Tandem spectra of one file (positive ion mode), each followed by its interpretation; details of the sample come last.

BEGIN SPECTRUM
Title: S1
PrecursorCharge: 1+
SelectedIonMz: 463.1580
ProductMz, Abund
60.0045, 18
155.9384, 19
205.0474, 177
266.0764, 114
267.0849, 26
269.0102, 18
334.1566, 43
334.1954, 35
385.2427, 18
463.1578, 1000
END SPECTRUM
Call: [M+Na]+ of C21H28O10; best candidate, uncertain: COc1cc(C(O)C(CO)Oc2c(OC)cc(C(O)C(O)CO)cc2OC)ccc1O. A better scan would help confirm this. RT 3.1 min.
Possible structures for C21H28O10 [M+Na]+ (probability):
  0.58 COc1cc(C(O)C(CO)Oc2c(OC)cc(C(O)C(O)CO)cc2OC)ccc1O
  0.42 other

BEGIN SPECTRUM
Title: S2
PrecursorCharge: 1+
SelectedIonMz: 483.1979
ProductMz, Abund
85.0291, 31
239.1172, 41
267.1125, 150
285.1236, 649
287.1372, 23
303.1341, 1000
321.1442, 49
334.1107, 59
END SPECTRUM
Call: Precursor loses C6H12O6 to 303.1341. Assigned ions: 321.1442 C16H21N2O5+, 303.1341 C16H19N2O4+, 285.1236 C16H17N2O3+. C22H31N2O10+; most likely C22H30N2O10 as [M+H]+. No structure assigned. RT 3.1 min.

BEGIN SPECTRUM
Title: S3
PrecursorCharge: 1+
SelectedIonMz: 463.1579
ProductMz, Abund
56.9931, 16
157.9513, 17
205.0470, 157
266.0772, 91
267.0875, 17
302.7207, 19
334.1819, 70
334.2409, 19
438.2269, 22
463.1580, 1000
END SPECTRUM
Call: [M+Na]+ of C21H28O10; best candidate, uncertain: COc1cc(C(O)C(CO)Oc2c(OC)cc(C(O)C(O)CO)cc2OC)ccc1O. A better scan would help confirm this. RT 3.1 min.
Possible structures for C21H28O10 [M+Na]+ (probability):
  0.58 COc1cc(C(O)C(CO)Oc2c(OC)cc(C(O)C(O)CO)cc2OC)ccc1O
  0.42 other

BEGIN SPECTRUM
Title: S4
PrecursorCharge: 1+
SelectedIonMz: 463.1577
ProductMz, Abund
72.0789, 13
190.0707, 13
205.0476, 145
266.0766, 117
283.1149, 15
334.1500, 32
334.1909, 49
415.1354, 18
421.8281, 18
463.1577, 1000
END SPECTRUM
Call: Fragments: 415.1354 C20H24NaO8+, 283.1149 C12H20NaO6+, 205.0476 C9H10NaO4+. [M+Na]+ of C21H28O10; best candidate, uncertain: COc1cc(C(O)C(CO)Oc2c(OC)cc(C(O)C(O)CO)cc2OC)ccc1O. RT 3.2 min.
Possible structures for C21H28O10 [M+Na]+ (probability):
  0.56 COc1cc(C(O)C(CO)Oc2c(OC)cc(C(O)C(O)CO)cc2OC)ccc1O
  0.44 other

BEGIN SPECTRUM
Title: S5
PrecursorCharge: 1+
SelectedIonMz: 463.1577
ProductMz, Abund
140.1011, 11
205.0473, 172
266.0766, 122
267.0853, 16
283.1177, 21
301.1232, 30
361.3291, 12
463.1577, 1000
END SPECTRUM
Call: Fragments: 283.1177 C14H19O6+, 267.0853 C11H16NaO6+, 205.0473 C9H10NaO4+. [M+Na]+ of C21H28O10; best candidate, uncertain: COc1cc(C(O)C(CO)Oc2c(OC)cc(C(O)C(O)CO)cc2OC)ccc1O. RT 3.2 min.
Possible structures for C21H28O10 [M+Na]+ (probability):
  0.59 COc1cc(C(O)C(CO)Oc2c(OC)cc(C(O)C(O)CO)cc2OC)ccc1O
  0.41 other

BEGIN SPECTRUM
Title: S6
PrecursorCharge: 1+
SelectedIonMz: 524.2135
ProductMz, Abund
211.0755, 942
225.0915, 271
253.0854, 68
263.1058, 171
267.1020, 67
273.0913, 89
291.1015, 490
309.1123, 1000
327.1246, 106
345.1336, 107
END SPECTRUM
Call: C25H34NO11+; most likely C25H30O11 as [M+NH4]+. No structure assigned. RT 3.2 min.

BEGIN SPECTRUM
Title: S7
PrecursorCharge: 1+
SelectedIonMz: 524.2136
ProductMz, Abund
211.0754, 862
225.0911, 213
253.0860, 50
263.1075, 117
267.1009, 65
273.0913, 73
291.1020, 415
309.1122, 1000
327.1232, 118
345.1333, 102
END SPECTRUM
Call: Peaks explained: 225.0911 C15H13O2+, 211.0754 C14H11O2+. C25H34NO11+; most likely C25H30O11 as [M+NH4]+. No structure assigned. Much of the strong signal is not assigned to this ion. RT 3.2 min.

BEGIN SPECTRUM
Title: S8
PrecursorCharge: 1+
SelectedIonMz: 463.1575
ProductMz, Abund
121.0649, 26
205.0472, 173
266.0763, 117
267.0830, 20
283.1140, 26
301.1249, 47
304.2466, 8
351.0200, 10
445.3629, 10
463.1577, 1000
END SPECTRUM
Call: Assigned ions: 301.1249 C12H22NaO7+, 205.0472 C9H10NaO4+, 121.0649 C8H9O+. [M+Na]+ of C21H28O10; best candidate, uncertain: COc1cc(C(O)C(CO)Oc2c(OC)cc(C(O)C(O)CO)cc2OC)ccc1O. RT 3.2 min.
Possible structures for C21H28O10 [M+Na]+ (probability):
  0.57 COc1cc(C(O)C(CO)Oc2c(OC)cc(C(O)C(O)CO)cc2OC)ccc1O
  0.43 other

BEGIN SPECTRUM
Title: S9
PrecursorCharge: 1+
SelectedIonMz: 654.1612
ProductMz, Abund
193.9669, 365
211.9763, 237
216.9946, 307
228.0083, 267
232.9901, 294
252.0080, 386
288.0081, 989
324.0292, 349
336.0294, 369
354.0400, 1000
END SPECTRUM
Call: Candidate ion formulas, none certain: C27H32N3O14S+ (100% of fragment height). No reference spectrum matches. RT 3.3 min.

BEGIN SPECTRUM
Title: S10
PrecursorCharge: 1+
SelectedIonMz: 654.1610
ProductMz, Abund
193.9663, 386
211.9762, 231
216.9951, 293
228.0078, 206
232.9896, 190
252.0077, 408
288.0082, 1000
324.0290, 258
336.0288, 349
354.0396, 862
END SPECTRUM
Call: Candidate ion formulas, none certain: C27H32N3O14S+ (100% of fragment height). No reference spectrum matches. RT 3.3 min.

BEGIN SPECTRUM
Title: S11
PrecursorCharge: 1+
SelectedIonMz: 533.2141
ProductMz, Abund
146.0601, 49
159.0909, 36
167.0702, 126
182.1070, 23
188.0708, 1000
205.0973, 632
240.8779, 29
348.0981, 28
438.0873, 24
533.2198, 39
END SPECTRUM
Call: Main product ions: 205.0973 C11H13N2O2+, 188.0708 C11H10NO2+, 167.0702 C9H11O3+, 146.0601 C9H8NO+. Best ion formula, uncertain: C26H33N2O10+. RT 3.3 min.

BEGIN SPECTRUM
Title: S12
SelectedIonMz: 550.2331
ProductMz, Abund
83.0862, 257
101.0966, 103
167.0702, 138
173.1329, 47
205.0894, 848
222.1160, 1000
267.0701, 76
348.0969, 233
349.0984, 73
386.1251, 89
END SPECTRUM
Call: Small ions: 101.0966 C6H13O+, 83.0862 C6H11+. Formula: undetermined. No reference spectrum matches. RT 3.4 min.

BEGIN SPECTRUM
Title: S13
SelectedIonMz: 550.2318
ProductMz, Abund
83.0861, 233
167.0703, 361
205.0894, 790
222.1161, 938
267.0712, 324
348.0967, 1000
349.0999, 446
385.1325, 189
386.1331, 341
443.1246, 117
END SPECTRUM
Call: Small ions: 83.0861 C6H11+. Formula: undetermined. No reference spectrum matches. RT 3.4 min.

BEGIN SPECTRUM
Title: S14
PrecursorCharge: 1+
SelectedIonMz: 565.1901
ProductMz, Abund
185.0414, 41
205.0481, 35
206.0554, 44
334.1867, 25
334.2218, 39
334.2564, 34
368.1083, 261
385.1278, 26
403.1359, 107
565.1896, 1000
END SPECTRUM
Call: Best ion formula, uncertain: C25H34NaO13+. Another ion of the same compound would help confirm this. RT 3.5 min.

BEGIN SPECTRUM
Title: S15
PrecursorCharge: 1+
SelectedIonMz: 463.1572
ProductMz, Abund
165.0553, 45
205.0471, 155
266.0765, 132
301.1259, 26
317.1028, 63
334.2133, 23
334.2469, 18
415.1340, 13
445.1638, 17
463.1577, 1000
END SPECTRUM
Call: Main product ions: 317.1028 C17H17O6+, 301.1259 C12H22NaO7+, 205.0471 C9H10NaO4+, 165.0553 C9H9O3+. [M+Na]+ of C21H28O10; best candidate, uncertain: COc1cc(C(O)C(CO)Oc2c(OC)cc(C(O)C(O)CO)cc2OC)ccc1O. RT 3.5 min.
Possible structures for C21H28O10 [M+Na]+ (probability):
  0.70 COc1cc(C(O)C(CO)Oc2c(OC)cc(C(O)C(O)CO)cc2OC)ccc1O
  0.30 other

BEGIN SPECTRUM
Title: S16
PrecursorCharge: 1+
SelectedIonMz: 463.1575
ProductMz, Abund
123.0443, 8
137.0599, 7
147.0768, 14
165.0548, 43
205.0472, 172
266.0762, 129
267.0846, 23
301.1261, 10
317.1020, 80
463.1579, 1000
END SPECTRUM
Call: Precursor loses C6H10O4 to 317.1020. Fragment formulas: 301.1261 C12H22NaO7+, 267.0846 C11H16NaO6+, 205.0472 C9H10NaO4+, 165.0548 C9H9O3+, 137.0599 C8H9O2+, 123.0443 C7H7O2+. [M+Na]+ of C21H28O10, probably COc1cc(C(O)C(CO)Oc2c(OC)cc(C(O)C(O)CO)cc2OC)ccc1O. RT 3.5 min.
Possible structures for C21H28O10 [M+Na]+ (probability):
  0.72 COc1cc(C(O)C(CO)Oc2c(OC)cc(C(O)C(O)CO)cc2OC)ccc1O
  0.28 other

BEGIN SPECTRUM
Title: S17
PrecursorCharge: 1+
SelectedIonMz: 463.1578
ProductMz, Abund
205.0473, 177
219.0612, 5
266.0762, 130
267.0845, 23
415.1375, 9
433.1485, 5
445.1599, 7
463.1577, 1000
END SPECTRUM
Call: [M+Na]+ of C21H28O10; best candidate, uncertain: COc1cc(C(O)C(CO)Oc2c(OC)cc(C(O)C(O)CO)cc2OC)ccc1O. RT 3.5 min.
Possible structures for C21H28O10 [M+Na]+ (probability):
  0.61 COc1cc(C(O)C(CO)Oc2c(OC)cc(C(O)C(O)CO)cc2OC)ccc1O
  0.39 other

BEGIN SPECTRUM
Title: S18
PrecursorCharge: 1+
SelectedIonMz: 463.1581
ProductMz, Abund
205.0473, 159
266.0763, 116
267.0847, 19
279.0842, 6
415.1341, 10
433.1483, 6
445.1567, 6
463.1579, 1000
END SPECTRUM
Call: Fragment formulas: 267.0847 C11H16NaO6+, 205.0473 C9H10NaO4+. [M+Na]+ of C21H28O10; best candidate, uncertain: COc1cc(C(O)C(CO)Oc2c(OC)cc(C(O)C(O)CO)cc2OC)ccc1O. RT 3.6 min.
Possible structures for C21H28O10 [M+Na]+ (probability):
  0.61 COc1cc(C(O)C(CO)Oc2c(OC)cc(C(O)C(O)CO)cc2OC)ccc1O
  0.39 other

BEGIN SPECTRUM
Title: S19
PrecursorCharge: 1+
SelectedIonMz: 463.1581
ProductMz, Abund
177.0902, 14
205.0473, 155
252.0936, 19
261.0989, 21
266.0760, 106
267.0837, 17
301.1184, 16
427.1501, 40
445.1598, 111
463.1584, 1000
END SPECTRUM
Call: [M+Na]+ of C21H28O10; best candidate, uncertain: COc1cc(C(O)C(CO)Oc2c(OC)cc(C(O)C(O)CO)cc2OC)ccc1O. A better scan would help confirm this. RT 3.6 min.
Possible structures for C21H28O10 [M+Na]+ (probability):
  0.55 COc1cc(C(O)C(CO)Oc2c(OC)cc(C(O)C(O)CO)cc2OC)ccc1O
  0.45 other

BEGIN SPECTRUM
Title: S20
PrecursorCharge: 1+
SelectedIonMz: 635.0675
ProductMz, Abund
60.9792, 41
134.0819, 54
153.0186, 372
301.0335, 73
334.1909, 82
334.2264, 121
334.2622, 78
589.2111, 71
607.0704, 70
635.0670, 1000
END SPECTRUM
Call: Best ion formula, uncertain: C27H21O18+. The selected precursor is its M+2 isotope peak. RT 3.6 min.

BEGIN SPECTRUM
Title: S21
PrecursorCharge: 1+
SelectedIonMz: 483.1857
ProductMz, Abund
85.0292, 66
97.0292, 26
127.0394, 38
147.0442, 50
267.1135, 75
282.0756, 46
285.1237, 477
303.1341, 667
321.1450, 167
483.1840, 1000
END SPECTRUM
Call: Small ions: 127.0394 C6H7O3+, 85.0292 C4H5O2+. Formula: undetermined. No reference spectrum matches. RT 3.7 min.

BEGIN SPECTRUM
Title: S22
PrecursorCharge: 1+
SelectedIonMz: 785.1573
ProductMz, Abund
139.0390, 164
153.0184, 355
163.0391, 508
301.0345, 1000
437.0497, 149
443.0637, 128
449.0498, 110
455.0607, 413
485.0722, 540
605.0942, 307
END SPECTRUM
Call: Precursor loses C6H12O6 to 605.0942. Main product ions: 485.0722 C23H17O12+, 301.0345 C15H9O7+. C36H33O20+; most likely C36H32O20 as [M+H]+. No structure assigned. RT 3.7 min.
Possible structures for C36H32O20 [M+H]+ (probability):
  0.34 Desgalloyl theaflavonin, O=c1c(OC2OC(CO)C(O)C(O)C2O)c(-c2cc(O)c(O)c(O)c2-c2c(C3Oc4cc(O)cc(O)c4CC3O)cc(O)c(O)c2O)oc2cc(O)cc(O)c12
  0.66 other

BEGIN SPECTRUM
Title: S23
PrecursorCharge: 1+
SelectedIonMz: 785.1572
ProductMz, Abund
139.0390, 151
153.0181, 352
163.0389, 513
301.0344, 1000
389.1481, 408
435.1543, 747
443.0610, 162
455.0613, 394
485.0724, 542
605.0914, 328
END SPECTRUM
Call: Fragments: 605.0914 C30H21O14+, 485.0724 C23H17O12+, 455.0613 C22H15O11+, 301.0344 C15H9O7+, 163.0389 C9H7O3+, 153.0181 C7H5O4+. C36H33O20+; most likely C36H32O20 as [M+H]+. No structure assigned. RT 3.7 min.
Possible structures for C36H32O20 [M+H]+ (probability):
  0.34 Desgalloyl theaflavonin, O=c1c(OC2OC(CO)C(O)C(O)C2O)c(-c2cc(O)c(O)c(O)c2-c2c(C3Oc4cc(O)cc(O)c4CC3O)cc(O)c(O)c2O)oc2cc(O)cc(O)c12
  0.66 other

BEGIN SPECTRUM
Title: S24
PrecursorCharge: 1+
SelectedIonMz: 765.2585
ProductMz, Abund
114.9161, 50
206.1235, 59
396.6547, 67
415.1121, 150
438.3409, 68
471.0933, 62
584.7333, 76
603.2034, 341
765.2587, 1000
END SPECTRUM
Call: Peaks explained: 603.2034 C28H36NaO13+, 471.0933 C21H20NaO11+. Tentatively Eleutheroside E, COc1cc(C2OCC3C(c4cc(OC)c(OC5OC(CO)C(O)C(O)C5O)c(OC)c4)OCC23)cc(OC)c1OC1OC(CO)C(O)C(O)C1O or a related isomer (C34H46O18, [M+Na]+). Likely class: Lignan glycosides. RT 3.7 min.
Possible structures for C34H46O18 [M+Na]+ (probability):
  0.61 Eleutheroside E, COc1cc(C2OCC3C(c4cc(OC)c(OC5OC(CO)C(O)C(O)C5O)c(OC)c4)OCC23)cc(OC)c1OC1OC(CO)C(O)C(O)C1O
  0.03 COc1cc(C2OCC3C(c4cc(OC)c(OC5OC(CO)C(O)C(O)C5O)c(OC)c4)OCC23)cc(CO)c1OC1OC(CO)C(O)C(O)C1O
  0.36 other

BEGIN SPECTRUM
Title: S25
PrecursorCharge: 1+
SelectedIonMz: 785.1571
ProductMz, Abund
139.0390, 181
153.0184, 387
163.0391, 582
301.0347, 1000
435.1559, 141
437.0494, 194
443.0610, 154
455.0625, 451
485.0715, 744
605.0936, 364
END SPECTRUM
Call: Precursor loses C6H12O6 to 605.0936. Assigned ions: 605.0936 C30H21O14+, 485.0715 C23H17O12+, 455.0625 C22H15O11+, 301.0347 C15H9O7+, 163.0391 C9H7O3+, 153.0184 C7H5O4+. C36H33O20+; most likely C36H32O20 as [M+H]+. No structure assigned. RT 3.8 min.
Possible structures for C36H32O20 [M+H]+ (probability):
  0.34 Desgalloyl theaflavonin, O=c1c(OC2OC(CO)C(O)C(O)C2O)c(-c2cc(O)c(O)c(O)c2-c2c(C3Oc4cc(O)cc(O)c4CC3O)cc(O)c(O)c2O)oc2cc(O)cc(O)c12
  0.66 other

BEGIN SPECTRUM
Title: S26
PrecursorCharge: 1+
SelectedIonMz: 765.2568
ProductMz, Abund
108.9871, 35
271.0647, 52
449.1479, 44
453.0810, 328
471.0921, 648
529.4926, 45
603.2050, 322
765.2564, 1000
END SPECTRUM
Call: Precursor loses C6H10O5 to 603.2050. Peaks explained: 471.0921 C21H20NaO11+, 453.0810 C21H18NaO10+. Tentatively Eleutheroside E, COc1cc(C2OCC3C(c4cc(OC)c(OC5OC(CO)C(O)C(O)C5O)c(OC)c4)OCC23)cc(OC)c1OC1OC(CO)C(O)C(O)C1O or a related isomer (C34H46O18, [M+Na]+). RT 3.8 min.
Possible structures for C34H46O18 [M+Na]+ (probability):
  0.46 Eleutheroside E, COc1cc(C2OCC3C(c4cc(OC)c(OC5OC(CO)C(O)C(O)C5O)c(OC)c4)OCC23)cc(OC)c1OC1OC(CO)C(O)C(O)C1O
  0.11 COc1cc(C2OCC3C(c4cc(OC)c(OC5OC(CO)C(O)C(O)C5O)c(OC)c4)OCC23)cc(CO)c1OC1OC(CO)C(O)C(O)C1O
  0.03 COc1cc(C2OCC3C(c4ccc(OC)c(OC5OC(CO)C(O)C(O)C5O)c4OC)OCC23)cc(OC)c1OC1OC(CO)C(O)C(O)C1O
  0.40 other

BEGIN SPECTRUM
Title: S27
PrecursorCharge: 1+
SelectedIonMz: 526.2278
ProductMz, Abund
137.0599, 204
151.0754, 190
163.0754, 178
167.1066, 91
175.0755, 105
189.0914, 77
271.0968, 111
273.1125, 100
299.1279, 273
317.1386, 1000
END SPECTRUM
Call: Assigned ions: 317.1386 C18H21O5+, 299.1279 C18H19O4+, 151.0754 C9H11O2+, 137.0599 C8H9O2+. Tentatively 4,7'-Epoxy-3'-methoxy-4',5,9,9'-lignanetetrol 9'-glucoside, COc1cc(C2Oc3c(O)cc(CCCO)cc3C2COC2OC(CO)C(O)C(O)C2O)ccc1O or a related isomer (C25H32O11, [M+NH4]+). Likely class: 2-arylbenzofuran flavonoids. RT 3.8 min.
Possible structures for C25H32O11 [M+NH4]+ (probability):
  0.28 4,7'-Epoxy-3'-methoxy-4',5,9,9'-lignanetetrol 9'-glucoside, COc1cc(C2Oc3c(O)cc(CCCO)cc3C2COC2OC(CO)C(O)C(O)C2O)ccc1O
  0.04 Massonianoside D, COc1cc(C2Oc3c(O)cc(CCCO)cc3C2CO)ccc1OC1OC(CO)C(O)C(O)C1O
  0.68 other

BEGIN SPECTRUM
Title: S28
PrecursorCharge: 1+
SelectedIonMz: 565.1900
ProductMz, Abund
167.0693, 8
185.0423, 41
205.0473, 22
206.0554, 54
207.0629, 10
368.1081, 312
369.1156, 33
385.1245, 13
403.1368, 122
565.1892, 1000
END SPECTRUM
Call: Precursor loses C6H10O5 to 403.1368. Main product ions: 403.1368 C19H24NaO8+, 369.1156 C15H22NaO9+, 205.0473 C9H10NaO4+, 185.0423 C6H10NaO5+. C25H34NaO13+; most likely C25H34O13 as [M+Na]+. No structure assigned. RT 3.8 min.
Possible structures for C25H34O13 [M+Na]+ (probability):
  0.13 COc1cc(C(O)C(CO)Oc2c(O)cc(CCCO)cc2OC2OC(CO)C(O)C(O)C2O)ccc1O
  0.87 other

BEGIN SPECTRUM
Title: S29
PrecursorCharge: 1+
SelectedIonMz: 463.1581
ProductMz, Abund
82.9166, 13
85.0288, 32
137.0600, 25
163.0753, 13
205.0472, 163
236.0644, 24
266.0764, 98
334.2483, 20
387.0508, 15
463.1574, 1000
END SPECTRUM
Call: C21H28NaO10+; most likely C21H28O10 as [M+Na]+. No structure assigned. RT 3.8 min.
Possible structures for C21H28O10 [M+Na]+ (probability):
  0.10 COc1cc(C(O)C(CO)Oc2c(OC)cc(C(O)C(O)CO)cc2OC)ccc1O
  0.90 other

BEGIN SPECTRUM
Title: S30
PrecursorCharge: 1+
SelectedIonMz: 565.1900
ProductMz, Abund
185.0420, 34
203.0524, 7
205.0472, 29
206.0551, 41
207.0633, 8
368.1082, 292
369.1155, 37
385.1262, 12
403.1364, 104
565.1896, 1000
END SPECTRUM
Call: Precursor loses C6H10O5 to 403.1364. Fragment formulas: 403.1364 C19H24NaO8+, 385.1262 C19H22NaO7+, 369.1155 C15H22NaO9+, 205.0472 C9H10NaO4+, 185.0420 C6H10NaO5+. C25H34NaO13+; most likely C25H34O13 as [M+Na]+. No structure assigned. RT 3.8 min.
Possible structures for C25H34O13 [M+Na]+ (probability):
  0.13 COc1cc(C(O)C(CO)Oc2c(O)cc(CCCO)cc2OC2OC(CO)C(O)C(O)C2O)ccc1O
  0.87 other

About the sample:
Source: Betula populifolia
Mass spectrometer: Orbitrap Fusion
Study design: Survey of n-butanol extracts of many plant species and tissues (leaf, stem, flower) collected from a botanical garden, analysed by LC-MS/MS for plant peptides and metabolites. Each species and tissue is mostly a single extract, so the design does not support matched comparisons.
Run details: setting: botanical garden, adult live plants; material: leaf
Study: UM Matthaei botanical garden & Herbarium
Keywords: Plant peptides
